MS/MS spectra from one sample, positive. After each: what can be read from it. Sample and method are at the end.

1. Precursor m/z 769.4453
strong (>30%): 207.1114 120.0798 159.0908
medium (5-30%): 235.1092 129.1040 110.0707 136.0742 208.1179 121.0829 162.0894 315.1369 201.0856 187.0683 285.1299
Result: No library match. No formula scored well. By mass alone: 120.0798 C8H10N+. Elutes at 5.0 min.

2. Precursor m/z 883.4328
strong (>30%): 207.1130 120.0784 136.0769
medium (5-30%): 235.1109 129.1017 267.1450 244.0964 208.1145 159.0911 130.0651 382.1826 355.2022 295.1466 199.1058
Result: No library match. No formula scored well. By mass alone: 130.0651 C9H8N+. Elutes at 4.9 min.

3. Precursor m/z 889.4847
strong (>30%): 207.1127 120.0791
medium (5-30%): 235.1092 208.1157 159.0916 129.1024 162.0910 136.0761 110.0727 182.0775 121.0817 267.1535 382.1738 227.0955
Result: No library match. No formula scored well. By mass alone: 129.1024 C6H13N2O+. Elutes at 5.0 min.

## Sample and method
Organism: Homo sapiens
MS platform: maXis
Study design: Plasma from patients with Staphylococcus aureus infection was profiled by untargeted LC-MS/MS to find infection biomarkers.
Material: plasma
Dataset: S aureus infection biomarkers
MassIVE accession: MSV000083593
